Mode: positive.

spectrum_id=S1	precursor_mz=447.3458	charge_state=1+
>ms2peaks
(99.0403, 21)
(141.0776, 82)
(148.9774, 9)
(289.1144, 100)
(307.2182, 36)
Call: Best ion formula, uncertain: C28H47O4+. Much of the strong signal is not assigned to this ion. Elutes at 63.4 min.

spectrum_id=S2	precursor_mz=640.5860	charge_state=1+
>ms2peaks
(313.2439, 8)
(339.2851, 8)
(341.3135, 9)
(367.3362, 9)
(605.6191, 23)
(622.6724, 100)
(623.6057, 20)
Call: Reads as inorganic or metal-containing ion. Elutes at 63.4 min.

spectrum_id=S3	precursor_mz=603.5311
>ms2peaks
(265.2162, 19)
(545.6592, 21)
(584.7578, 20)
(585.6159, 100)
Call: Reads as inorganic or metal-containing ion. Elutes at 63.5 min.

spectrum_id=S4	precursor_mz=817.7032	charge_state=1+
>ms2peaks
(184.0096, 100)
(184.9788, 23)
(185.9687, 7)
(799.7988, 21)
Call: Best ion formula, uncertain: C47H96N2O6P+. The selected precursor is its M+2 isotope peak. Elutes at 63.7 min.

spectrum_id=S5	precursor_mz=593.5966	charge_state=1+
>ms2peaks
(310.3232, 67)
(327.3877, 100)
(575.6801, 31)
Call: Best ion formula, uncertain: C38H77N2O2+. A better scan would help confirm this. Elutes at 62.7 min.

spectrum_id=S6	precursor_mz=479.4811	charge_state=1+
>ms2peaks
(95.0852, 24) = C7H11+
(97.1009, 18) = C7H13+
(109.1010, 18) = C8H13+
(111.1167, 11) = C8H15+
(123.1168, 12) = C9H15+
(137.1324, 7) = C10H17+
(153.1274, 6) = C10H17O+
(425.4354, 69) = C28H57O2+ (loss of C4H6)
(426.4387, 12)
(479.4830, 100) = C32H63O2+ (precursor)
Call: Best ion formula, uncertain: C32H63O2+. Elutes at 63.7 min.

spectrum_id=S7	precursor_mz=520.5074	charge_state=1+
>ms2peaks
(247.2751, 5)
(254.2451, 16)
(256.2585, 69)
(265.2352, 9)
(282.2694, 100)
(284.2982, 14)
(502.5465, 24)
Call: Best ion formula, uncertain: C34H66NO2+. Much of the strong signal is not assigned to this ion. Elutes at 62.5 min.

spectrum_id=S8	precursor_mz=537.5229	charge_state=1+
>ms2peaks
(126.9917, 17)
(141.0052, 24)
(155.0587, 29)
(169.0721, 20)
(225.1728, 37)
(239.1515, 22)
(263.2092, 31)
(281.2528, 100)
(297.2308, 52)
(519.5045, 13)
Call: By mass alone: 169.0721 C6H9N4O2+. Formula: undetermined. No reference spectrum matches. Elutes at 63.2 min.

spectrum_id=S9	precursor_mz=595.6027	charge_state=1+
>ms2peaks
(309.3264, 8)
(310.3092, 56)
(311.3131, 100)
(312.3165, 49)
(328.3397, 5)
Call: Best ion formula, uncertain: C38H77N2O2+. The selected precursor is its M+2 isotope peak. Elutes at 62.7 min.

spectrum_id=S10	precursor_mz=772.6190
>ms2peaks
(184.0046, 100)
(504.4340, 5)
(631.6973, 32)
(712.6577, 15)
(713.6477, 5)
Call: Best ion formula, uncertain: C44H87NO7P+. A better scan would help confirm this. Elutes at 62.9 min.

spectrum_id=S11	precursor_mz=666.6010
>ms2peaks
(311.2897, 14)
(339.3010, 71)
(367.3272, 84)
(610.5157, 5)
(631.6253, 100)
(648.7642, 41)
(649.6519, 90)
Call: Best ion formula, uncertain: C41H80NO5+. Much of the strong signal is not assigned to this ion. Elutes at 63.6 min.

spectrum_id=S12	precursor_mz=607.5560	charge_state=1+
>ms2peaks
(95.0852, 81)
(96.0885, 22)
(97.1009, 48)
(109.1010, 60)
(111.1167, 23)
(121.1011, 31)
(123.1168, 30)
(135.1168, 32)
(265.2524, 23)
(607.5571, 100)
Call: By mass alone: 135.1168 C10H15+, 123.1168 C9H15+, 121.1011 C9H13+, 111.1167 C8H15+, 109.1010 C8H13+, 97.1009 C7H13+, 95.0852 C7H11+. Formula: undetermined. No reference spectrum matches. Elutes at 63.6 min.

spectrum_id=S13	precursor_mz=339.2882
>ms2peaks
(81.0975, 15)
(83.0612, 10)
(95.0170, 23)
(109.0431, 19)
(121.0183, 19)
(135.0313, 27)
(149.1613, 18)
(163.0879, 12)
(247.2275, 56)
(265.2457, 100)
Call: Best ion formula, uncertain: C21H39O3+. A better scan would help confirm this. Much of the strong signal is not assigned to this ion. Elutes at 63.3 min.

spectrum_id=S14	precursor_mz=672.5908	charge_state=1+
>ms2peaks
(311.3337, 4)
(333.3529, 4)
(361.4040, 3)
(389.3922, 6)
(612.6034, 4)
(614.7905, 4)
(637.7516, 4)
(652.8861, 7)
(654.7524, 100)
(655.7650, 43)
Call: Best ion formula, uncertain: C43H78NO4+. This ion alone may not settle the call. Elutes at 63.5 min.

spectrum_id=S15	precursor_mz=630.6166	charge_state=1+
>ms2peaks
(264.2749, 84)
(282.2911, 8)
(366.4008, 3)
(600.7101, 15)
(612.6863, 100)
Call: Ion formula C42H80NO2+; adduct and structure open. A better scan would help confirm this. Much of the strong signal is not assigned to this ion. Elutes at 63.9 min.

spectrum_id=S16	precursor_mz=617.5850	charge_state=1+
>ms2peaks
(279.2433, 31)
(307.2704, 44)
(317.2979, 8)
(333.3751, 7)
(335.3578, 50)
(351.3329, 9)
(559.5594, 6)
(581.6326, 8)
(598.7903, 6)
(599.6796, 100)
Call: Best ion formula, uncertain: C41H77O3+. A better scan would help confirm this. Much of the strong signal is not assigned to this ion. Elutes at 63.1 min.

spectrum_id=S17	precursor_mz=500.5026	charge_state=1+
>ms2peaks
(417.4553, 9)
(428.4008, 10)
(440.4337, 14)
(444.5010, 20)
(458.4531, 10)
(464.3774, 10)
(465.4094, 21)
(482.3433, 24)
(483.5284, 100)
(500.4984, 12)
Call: Best ion formula, uncertain: C31H66NO3+. A better scan would help confirm this. Much of the strong signal is not assigned to this ion. Elutes at 62.6 min.

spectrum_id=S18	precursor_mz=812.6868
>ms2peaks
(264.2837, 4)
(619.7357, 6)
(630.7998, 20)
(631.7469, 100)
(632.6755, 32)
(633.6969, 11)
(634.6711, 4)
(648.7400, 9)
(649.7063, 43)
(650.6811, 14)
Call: Best ion formula, uncertain: C48H92NO8+. The selected precursor is its M+2 isotope peak. Elutes at 62.7 min.

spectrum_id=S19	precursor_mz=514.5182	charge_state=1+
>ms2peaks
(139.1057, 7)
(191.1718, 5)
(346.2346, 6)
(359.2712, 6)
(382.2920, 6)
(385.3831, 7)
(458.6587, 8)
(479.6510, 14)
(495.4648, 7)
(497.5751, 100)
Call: Best ion formula, uncertain: C32H68NO3+. A better scan would help confirm this. Much of the strong signal is not assigned to this ion. Elutes at 63.7 min.

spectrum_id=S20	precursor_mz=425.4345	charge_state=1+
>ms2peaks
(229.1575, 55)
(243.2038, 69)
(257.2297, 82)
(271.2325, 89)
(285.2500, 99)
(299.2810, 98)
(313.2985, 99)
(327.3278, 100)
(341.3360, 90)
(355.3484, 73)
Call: Best ion formula, uncertain: C28H57O2+. Much of the strong signal is not assigned to this ion. Elutes at 63.7 min.

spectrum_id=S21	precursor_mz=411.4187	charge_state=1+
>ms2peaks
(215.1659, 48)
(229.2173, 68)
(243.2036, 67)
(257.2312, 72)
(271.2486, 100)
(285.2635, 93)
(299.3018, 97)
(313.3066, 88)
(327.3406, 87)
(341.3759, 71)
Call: Best ion formula, uncertain: C27H55O2+. A better scan would help confirm this. Much of the strong signal is not assigned to this ion. Elutes at 62.6 min.

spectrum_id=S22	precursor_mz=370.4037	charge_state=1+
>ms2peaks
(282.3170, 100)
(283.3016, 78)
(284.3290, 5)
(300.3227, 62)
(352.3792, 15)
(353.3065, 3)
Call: Ion formula C24H52NO+; adduct and structure open. A better scan would help confirm this. Elutes at 63.9 min.

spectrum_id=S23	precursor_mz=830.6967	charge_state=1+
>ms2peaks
(184.0528, 25)
(442.5075, 8)
(631.6381, 6) = C43H83O2+
(645.7092, 13)
(650.7766, 6)
(689.7088, 15)
(707.7532, 8)
(771.5120, 5)
(787.6443, 100)
(812.7460, 65)
Call: Tentatively the lipid PC O-40:1 (C48H96NO7P, [M+H]+). A better scan would help confirm this. Elutes at 62.7 min.

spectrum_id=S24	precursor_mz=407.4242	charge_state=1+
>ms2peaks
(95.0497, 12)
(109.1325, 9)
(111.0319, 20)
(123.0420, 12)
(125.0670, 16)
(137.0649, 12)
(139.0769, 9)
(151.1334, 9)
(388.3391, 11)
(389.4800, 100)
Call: Ion formula C28H55O+; adduct and structure open. A better scan would help confirm this. Much of the strong signal is not assigned to this ion. Elutes at 63.9 min.

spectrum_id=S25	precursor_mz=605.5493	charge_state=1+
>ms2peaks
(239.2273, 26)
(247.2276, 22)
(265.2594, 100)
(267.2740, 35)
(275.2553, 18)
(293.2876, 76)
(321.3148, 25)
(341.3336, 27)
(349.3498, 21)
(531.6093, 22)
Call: Best ion formula, uncertain: C39H73O4+. Elutes at 63.4 min.

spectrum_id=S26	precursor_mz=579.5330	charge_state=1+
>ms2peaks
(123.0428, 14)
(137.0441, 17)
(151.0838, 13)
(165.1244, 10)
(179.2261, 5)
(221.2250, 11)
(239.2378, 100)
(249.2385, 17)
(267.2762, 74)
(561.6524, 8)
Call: Best ion formula, uncertain: C37H71O4+. Elutes at 63.2 min.

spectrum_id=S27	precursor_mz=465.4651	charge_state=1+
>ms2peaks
(95.0854, 28) = C7H11+
(97.1010, 21) = C7H13+
(109.1012, 22) = C8H13+
(111.1168, 12) = C8H15+
(123.1170, 14) = C9H15+
(137.1327, 8) = C10H17+
(139.1119, 8) = C9H15O+
(411.4202, 79) = C27H55O2+ (loss of C4H6)
(412.4235, 21)
(465.4670, 100) = C31H61O2+ (precursor)
Call: Best ion formula, uncertain: C31H61O2+. This ion alone may not settle the call. Elutes at 62.5 min.

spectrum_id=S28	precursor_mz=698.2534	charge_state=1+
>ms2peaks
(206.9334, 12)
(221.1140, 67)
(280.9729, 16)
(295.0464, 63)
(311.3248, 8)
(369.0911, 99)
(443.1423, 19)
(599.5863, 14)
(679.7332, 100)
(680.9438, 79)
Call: Reads as siloxane background ion. A better scan would help confirm this. Elutes at 63.9 min.

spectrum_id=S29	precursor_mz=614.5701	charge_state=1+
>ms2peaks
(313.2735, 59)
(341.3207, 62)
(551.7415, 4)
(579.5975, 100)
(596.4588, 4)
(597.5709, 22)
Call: Best ion formula, uncertain: C37H76NO5+. Much of the strong signal is not assigned to this ion. Elutes at 63.2 min.

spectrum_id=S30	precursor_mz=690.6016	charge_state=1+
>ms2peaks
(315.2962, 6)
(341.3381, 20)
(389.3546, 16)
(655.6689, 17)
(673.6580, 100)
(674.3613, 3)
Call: Ion formula C43H80NO5+; adduct and structure open. A better scan would help confirm this. Much of the strong signal is not assigned to this ion. Elutes at 63.3 min.

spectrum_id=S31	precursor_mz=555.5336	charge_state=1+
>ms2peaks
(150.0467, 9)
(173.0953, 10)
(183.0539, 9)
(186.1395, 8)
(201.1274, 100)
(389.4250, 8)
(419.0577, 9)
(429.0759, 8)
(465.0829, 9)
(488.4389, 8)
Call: Best ion formula, uncertain: C35H71O4+. A better scan would help confirm this. Elutes at 63.3 min.

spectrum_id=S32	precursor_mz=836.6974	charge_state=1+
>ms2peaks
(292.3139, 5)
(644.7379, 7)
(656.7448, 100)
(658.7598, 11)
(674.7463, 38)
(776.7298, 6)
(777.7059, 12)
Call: Ion formula C50H94NO8+; adduct and structure open. A better scan would help confirm this. Much of the strong signal is not assigned to this ion. Elutes at 62.5 min.

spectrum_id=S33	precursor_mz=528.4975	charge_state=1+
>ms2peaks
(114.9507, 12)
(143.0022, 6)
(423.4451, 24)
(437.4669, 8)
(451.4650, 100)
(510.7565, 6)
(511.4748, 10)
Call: Best ion formula, uncertain: C32H66NO4+. A better scan would help confirm this. Much of the strong signal is not assigned to this ion. Elutes at 63.4 min.

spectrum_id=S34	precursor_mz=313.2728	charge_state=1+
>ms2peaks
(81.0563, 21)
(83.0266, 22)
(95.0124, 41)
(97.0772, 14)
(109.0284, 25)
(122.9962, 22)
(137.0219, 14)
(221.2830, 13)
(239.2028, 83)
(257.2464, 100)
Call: Ion formula C19H37O3+; adduct and structure open. Elutes at 63.1 min.

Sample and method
Species: Homo sapiens
Acquired on: LTQ Orbitrap Velos
Preparation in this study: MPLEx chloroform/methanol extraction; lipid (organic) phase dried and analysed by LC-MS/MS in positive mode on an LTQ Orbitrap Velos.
Method: lipidomics, positive mode
Time: 3 hours
Treatment: mock infection
Material: Calu-3 2B4 cells
Data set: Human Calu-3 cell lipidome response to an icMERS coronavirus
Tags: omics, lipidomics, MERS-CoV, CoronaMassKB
